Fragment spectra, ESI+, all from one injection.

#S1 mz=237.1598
237.160; 1.00 C13H21N2O2+ precursor
219.065; 0.17
191.070; 0.08
177.140; 0.04
177.091; 0.06 C11H13O2+ loss of C2H8N2
163.075; 0.17 C10H11O2+ loss of C3H10N2
137.107; 0.04 C8H13N2+
123.092; 0.05 C7H11N2+
121.065; 0.04 C8H9O+
101.914; 0.04
55.055; 0.06 C4H7+
ID: Ion formula probably C13H21N2O2+. This scan alone may not settle the call. Confidence 0.82. It comes off at 129 s.

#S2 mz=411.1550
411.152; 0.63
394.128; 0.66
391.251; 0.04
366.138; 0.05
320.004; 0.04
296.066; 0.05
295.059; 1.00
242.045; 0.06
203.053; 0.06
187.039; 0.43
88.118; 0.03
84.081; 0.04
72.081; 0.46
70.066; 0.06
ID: Formula candidates: C22H23N2O6+ (75% of fragment height). Assuming C22H23N2O6+: peaks explained: 394.128 C22H20NO6+, 295.059 C17H11O5+, 242.045 C13H8NO4+, 187.039 C11H7O3+, 72.081 C4H10N+, 70.066 C4H8N+. Neutral losses: NH3 to 394.128. It comes off at 129 s.

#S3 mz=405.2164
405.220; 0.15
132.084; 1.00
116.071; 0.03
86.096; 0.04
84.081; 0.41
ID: Formula candidates: C17H33N4O5S+ (77% of fragment height). Low-mass fragments fit 84.081 C5H10N+. Often a marker: 84.081 (lysine or pipecolate immonium); isomers are possible. It comes off at 130 s.

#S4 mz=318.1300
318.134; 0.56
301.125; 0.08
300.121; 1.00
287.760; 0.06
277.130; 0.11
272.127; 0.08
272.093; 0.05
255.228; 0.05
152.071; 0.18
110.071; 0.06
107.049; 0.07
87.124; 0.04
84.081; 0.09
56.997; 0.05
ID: Formula candidates: C15H21NNaO5+ (57% of fragment height). Low-mass fragments fit 152.071 C8H10NO2+, 110.071 C5H8N3+, 107.049 C7H7O+, 84.081 C5H10N+. It comes off at 130 s.

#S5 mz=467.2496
467.249; 1.00 C22H35N4O7+ precursor
425.236; 0.05
362.207; 0.17 C19H28N3O4+
318.218; 0.04 C18H28N3O2+
296.158; 0.03
206.098; 0.03
201.123; 0.04 C9H17N2O3+
191.118; 0.06 C11H15N2O+
162.996; 0.02
130.085; 0.04 C6H12NO2+
84.081; 0.11 C5H10N+
72.081; 0.03 C4H10N+
70.065; 0.03 C4H8N+
ID: C22H35N4O7+; most likely C22H34N4O7 as [M+H]+. No structure assigned. This scan alone may not settle the call. Confidence 0.71. It comes off at 132 s.

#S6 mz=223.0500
223.052; 0.70 C12H12ClO2+ precursor
205.042; 0.07 C12H10ClO+ loss of H2O
195.057; 0.65 C11H12ClO+ loss of CO
176.070; 0.08
163.075; 0.09 C10H11O2+ loss of C2HCl
141.010; 1.00 C7H6ClO+ loss of C5H6O
101.878; 0.04
95.049; 0.07 C6H7O+
91.054; 0.04 C7H7+
84.081; 0.07
82.065; 0.04
58.066; 0.07
ID: C12H12ClO2+; most likely C12H11ClO2 as [M+H]+. No structure assigned. Confidence 0.73. It comes off at 132 s.
Possible structures for C12H11ClO2 [M+H]+ (probability): 0.21 6-chloro-2,2-dimethylchromene-3-carbaldehyde, CC1(C)Oc2ccc(Cl)cc2C=C1C=O; 0.06 (2-chlorophenyl)-(5-methylfuran-2-yl)methanol, Cc1ccc(C(O)c2ccccc2Cl)o1; 0.73 not listed

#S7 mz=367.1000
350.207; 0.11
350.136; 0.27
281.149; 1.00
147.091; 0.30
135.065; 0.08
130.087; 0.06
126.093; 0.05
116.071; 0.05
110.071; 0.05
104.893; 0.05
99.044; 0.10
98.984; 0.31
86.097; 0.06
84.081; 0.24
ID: Low-mass fragments fit 147.091 C9H11N2+, 116.071 C5H10NO2+, 99.044 C5H7O2+, 86.097 C5H12N+, 84.081 C5H10N+. Often a marker: 84.081 (lysine or pipecolate immonium); isomers are possible. It comes off at 133 s.

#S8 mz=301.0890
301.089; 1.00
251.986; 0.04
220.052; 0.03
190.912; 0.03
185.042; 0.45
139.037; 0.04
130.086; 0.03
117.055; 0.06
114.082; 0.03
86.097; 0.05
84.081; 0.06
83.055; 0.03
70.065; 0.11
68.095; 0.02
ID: Low-mass fragments fit 130.086 C6H12NO2+, 117.055 C5H9O3+, 86.097 C5H12N+, 84.081 C5H10N+, 70.065 C4H8N+. Often a marker: 70.065 (proline immonium); isomers are possible. It comes off at 133 s.

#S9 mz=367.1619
350.134; 0.28 C16H20N3O6+ loss of NH3
282.154; 0.08
281.149; 1.00 C14H21N2O4+ loss of C2H2N2O2
238.144; 0.06 C13H20NO3+
220.134; 0.03
173.100; 0.17
172.097; 0.19 C8H14NO3+
147.092; 0.22 C9H11N2+
130.086; 0.03
84.081; 0.12 C5H10N+
ID: Ion formula probably C16H23N4O6+. This scan alone may not settle the call. Confidence 0.77. It comes off at 134 s.

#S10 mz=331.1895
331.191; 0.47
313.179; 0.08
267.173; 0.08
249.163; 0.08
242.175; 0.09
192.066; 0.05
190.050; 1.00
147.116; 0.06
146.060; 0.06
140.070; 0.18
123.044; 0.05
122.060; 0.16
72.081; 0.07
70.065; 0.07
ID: Low-mass fragments fit 147.116 C11H15+, 140.070 C7H10NO2+, 123.044 C7H7O2+, 122.060 C7H8NO+, 72.081 C4H10N+, 70.065 C4H8N+. It comes off at 135 s.

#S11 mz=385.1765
385.177; 1.00 C21H25N2O5+ precursor
338.205; 0.17
324.146; 0.14 C19H20N2O3+•
251.787; 0.08
130.087; 0.11 C6H12NO2+
125.043; 0.07
110.072; 0.11
93.037; 0.08
84.081; 0.43 C5H10N+
70.066; 0.11 C4H8N+
54.988; 0.07
ID: Ion formula probably C21H25N2O5+. This scan alone may not settle the call. Confidence 0.67. It comes off at 135 s.

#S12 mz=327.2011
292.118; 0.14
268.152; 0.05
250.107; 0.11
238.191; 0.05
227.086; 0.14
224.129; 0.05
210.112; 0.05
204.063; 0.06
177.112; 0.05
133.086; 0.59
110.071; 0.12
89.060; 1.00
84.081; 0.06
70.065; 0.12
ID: Low-mass fragments fit 133.086 C6H13O3+, 110.071 C5H8N3+, 89.060 C4H9O2+, 84.081 C5H10N+, 70.065 C4H8N+. Often a marker: 133.086 (polyethylene glycol unit), 89.060 (polyethylene glycol unit); isomers are possible. It comes off at 136 s.

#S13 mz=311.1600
311.160; 1.00 C15H23N2O5+ precursor
293.145; 0.01
266.034; 0.01
265.179; 0.01
212.112; 0.01
211.107; 0.30 C10H15N2O3+
193.097; 0.05 C10H13N2O2+
149.071; 0.03 C8H9N2O+
111.055; 0.03 C5H7N2O+
110.071; 0.01
101.060; 0.10 C5H9O2+
83.049; 0.03 C5H7O+
59.050; 0.01
55.055; 0.07 C4H7+
ID: Ion formula probably C15H23N2O5+. Confidence 0.68. It comes off at 137 s.
Possible structures for C15H22N2O5 [M+H]+ (probability): 0.31 5-[[3-(4-carboxybutoxy)-2-pyridinyl]amino]pentanoic acid, O=C(O)CCCCNc1ncccc1OCCCCC(=O)O; 0.03 O=C(O)CCCCN(CCCCC(=O)O)c1ncccc1O (in silico); 0.66 not listed

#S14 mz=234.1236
234.123; 1.00 C12H16N3O2+ precursor
216.113; 0.12 C12H14N3O+ loss of H2O
203.081; 0.03 C11H11N2O2+ loss of CH5N
192.065; 0.10
169.977; 0.01
150.055; 0.01 C8H8NO2+ loss of C4H8N2
147.064; 0.01
146.060; 0.23 C9H8NO+ loss of C3H8N2O
135.143; 0.01
93.070; 0.02 C7H9+
86.096; 0.01 C5H12N+
84.081; 0.02 C5H10N+
76.057; 0.01
56.050; 0.01 C3H6N+
ID: Ion formula probably C12H16N3O2+. This scan alone may not settle the call. Confidence 0.75. It comes off at 137 s.

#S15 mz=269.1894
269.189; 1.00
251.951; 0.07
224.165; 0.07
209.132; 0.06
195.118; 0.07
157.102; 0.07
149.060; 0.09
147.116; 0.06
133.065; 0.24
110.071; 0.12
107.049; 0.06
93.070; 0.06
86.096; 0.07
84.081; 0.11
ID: Low-mass fragments fit 157.102 C12H13+, 147.116 C11H15+, 107.049 C7H7O+, 93.070 C7H9+. It comes off at 138 s.

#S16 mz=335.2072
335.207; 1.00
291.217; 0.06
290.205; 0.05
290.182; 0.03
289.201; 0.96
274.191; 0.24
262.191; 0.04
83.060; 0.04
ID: Formula candidates: C17H27N4O3+ (84% of fragment height); C16H31O7+ (40% of fragment height). The first would be C17H26N4O3 as [M+H]+. Assuming C17H27N4O3+: assigned ions: 291.217 C16H27N4O+, 289.201 C16H25N4O+, 274.191 C16H24N3O+, 262.191 C15H24N3O+. Neutral losses: CH2O2 to 289.201. It comes off at 139 s.

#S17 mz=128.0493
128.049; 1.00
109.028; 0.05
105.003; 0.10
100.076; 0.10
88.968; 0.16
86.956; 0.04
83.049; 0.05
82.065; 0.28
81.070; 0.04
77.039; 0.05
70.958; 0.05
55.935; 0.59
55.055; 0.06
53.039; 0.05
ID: Composition C9H6N+; not identified further. This ion alone may not settle the call. It comes off at 139 s.

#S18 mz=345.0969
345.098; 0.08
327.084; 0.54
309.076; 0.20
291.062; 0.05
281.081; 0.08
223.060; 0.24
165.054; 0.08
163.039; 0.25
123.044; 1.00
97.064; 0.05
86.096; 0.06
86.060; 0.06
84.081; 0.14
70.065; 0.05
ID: Neutral losses: 2 H2O to 309.076. Low-mass fragments fit 123.044 C7H7O2+, 86.096 C5H12N+, 86.060 C4H8NO+, 84.081 C5H10N+. It comes off at 140 s.

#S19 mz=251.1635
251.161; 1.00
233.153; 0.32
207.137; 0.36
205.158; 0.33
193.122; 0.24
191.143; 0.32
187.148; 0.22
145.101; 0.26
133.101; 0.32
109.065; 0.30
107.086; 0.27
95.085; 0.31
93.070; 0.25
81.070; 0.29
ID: Neutral losses: H2O to 233.153, CH2O2 to 205.158, C2H4O2 to 191.143, CH2O2 + H2O to 187.148. Low-mass fragments fit 145.101 C11H13+, 133.101 C10H13+, 109.065 C7H9O+, 107.086 C8H11+, 95.085 C7H11+, 93.070 C7H9+, 81.070 C6H9+. It comes off at 141 s.

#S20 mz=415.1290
318.156; 0.09
317.152; 1.00 C14H25N2O4S+ from *CC(C)(C)C(O)C(=O)NCCC(=O)NCCSC(=O)CC
261.127; 0.15 C11H21N2O3S+
215.084; 0.08 C9H15N2O2S+
184.096; 0.11 C9H14NO3+
183.041; 0.03
175.053; 0.11
159.059; 0.25 C6H11N2OS+
142.086; 0.08 C7H12NO2+
124.076; 0.03
99.055; 0.14 C4H7N2O+
88.022; 0.05 C3H6NS+
ID: [M+H]+ of C14H27N2O8PS, probably CCC(=O)SCCNC(=O)CCNC(=O)C(O)C(C)(C)COP(=O)(O)O. Class: Carboxylic acids and derivatives. Confidence 0.75. It comes off at 141 s.
Possible structures for C14H27N2O8PS [M+H]+ (probability): 0.75 CCC(=O)SCCNC(=O)CCNC(=O)C(O)C(C)(C)COP(=O)(O)O; 0.25 not listed

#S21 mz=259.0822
259.082; 1.00 C12H11N4O3+ precursor
232.072; 0.13 C11H10N3O3+ loss of HCN
215.129; 0.01
214.126; 0.11
214.059; 0.02
195.138; 0.01
188.081; 0.14 C10H10N3O+ loss of C2HNO2
170.072; 0.01 C10H8N3+ loss of C2H3NO3
142.033; 0.01
126.037; 0.02
123.977; 0.01
93.070; 0.01
84.081; 0.02
70.065; 0.01
ID: C12H11N4O3+; most likely C12H10N4O3 as [M+H]+. No structure assigned. Class: Pteridines and derivatives. Confidence 0.90. It comes off at 142 s.
Possible structures for C12H10N4O3 [M+H]+ (probability): 0.09 8-methoxy-7-methyl-1H-benzo[g]pteridine-2,4-dione, COc1cc2nc3[nH]c(=O)[nH]c(=O)c3nc2cc1C; 0.07 11-hydroxylumichrome, Cc1cc2nc3[nH]c(=O)[nH]c(=O)c3nc2cc1CO; 0.84 not listed

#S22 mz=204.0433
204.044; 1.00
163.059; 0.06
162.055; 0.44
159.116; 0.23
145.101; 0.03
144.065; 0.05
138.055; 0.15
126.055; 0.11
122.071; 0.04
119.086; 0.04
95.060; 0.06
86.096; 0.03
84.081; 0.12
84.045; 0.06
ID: Ion formula probably C6H10N3O3S+. This scan alone may not settle the call. It comes off at 143 s.

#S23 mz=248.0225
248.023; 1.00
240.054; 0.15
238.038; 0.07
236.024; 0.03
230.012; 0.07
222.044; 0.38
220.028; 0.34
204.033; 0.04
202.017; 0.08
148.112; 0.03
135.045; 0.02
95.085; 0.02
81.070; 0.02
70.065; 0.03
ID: Likely calcium adduct ion: CaC10H10NO4+. Confidence 0.82. It comes off at 143 s.

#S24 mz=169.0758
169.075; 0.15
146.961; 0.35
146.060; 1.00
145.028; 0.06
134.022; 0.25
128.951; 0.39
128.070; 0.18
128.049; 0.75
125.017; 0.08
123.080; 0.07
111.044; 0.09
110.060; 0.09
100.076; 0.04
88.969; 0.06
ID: Likely calcium adduct ion: CaC5H13N4+. Confidence 0.74. It comes off at 143 s.

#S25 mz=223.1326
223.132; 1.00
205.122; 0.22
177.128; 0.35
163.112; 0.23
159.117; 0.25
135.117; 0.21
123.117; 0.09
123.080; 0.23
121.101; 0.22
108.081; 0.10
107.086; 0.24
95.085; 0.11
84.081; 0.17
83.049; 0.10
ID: Neutral losses: H2O to 205.122, CH2O2 to 177.128, C2H4O2 to 163.112, CH2O2 + H2O to 159.117. Low-mass fragments fit 163.112 C11H15O+, 159.117 C12H15+, 135.117 C10H15+, 123.117 C9H15+, 123.080 C8H11O+, 121.101 C9H13+, 107.086 C8H11+, 95.085 C7H11+, 84.081 C5H10N+, 83.049 C5H7O+. Often a marker: 84.081 (lysine or pipecolate immonium); isomers are possible. It comes off at 143 s.

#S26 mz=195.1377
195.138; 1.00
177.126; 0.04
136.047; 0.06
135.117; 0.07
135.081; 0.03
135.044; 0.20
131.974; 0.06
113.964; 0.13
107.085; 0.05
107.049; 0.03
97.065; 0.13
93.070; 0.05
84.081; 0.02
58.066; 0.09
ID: Neutral losses: H2O to 177.126, C2H4O2 to 135.117. Low-mass fragments fit 135.117 C10H15+, 135.081 C9H11O+, 107.085 C8H11+, 107.049 C7H7O+, 97.065 C6H9O+, 93.070 C7H9+, 58.066 C3H8N+. It comes off at 143 s.

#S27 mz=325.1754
325.175; 1.00 C16H25N2O5+ precursor
308.163; 0.01
307.165; 0.05 C16H23N2O4+ loss of H2O
226.126; 0.01
225.123; 0.11 C11H17N2O3+
207.113; 0.10 C11H15N2O2+
189.102; 0.01 C11H13N2O+
166.086; 0.01 C9H12NO2+
126.055; 0.02 C6H8NO2+
125.071; 0.01 C6H9N2O+
101.060; 0.07 C5H9O2+
84.081; 0.01 C5H10N+
83.049; 0.02 C5H7O+
55.055; 0.04 C4H7+
ID: Ion formula probably C16H25N2O5+. This scan alone may not settle the call. Confidence 0.78. It comes off at 144 s.

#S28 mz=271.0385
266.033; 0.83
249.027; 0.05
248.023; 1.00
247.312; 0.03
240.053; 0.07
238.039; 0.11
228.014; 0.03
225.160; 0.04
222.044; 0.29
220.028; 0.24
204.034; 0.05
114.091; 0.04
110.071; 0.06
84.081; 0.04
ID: Reads as metal adduct ion. Confidence 0.66. It comes off at 144 s.

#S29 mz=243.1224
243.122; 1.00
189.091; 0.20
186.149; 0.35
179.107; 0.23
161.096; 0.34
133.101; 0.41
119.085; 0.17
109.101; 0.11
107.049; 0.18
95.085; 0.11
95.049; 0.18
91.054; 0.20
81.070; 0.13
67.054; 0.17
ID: Neutral losses: 3 H2O to 189.091, CH2O2 + H2O to 179.107, C6H10O5 to 81.070. Low-mass fragments fit 133.101 C10H13+, 119.085 C9H11+, 109.101 C8H13+, 107.049 C7H7O+, 95.085 C7H11+, 95.049 C6H7O+, 91.054 C7H7+, 81.070 C6H9+, 67.054 C5H7+. Often a marker: 91.054 (benzyl or tropylium); isomers are possible. It comes off at 144 s.

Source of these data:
Sample origin: Mus musculus
MS platform: Q Exactive
Sleep: ad libitum
Method: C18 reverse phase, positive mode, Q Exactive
Strain: C57BL/6N
Latitude and longitude as deposited: 42.06 N, 87.67 W
Extract: methanol-water (1:1)
Material: stool
Time: surgery
Treatment: BBS (control)
Title: ONR Primary - Stool
MassIVE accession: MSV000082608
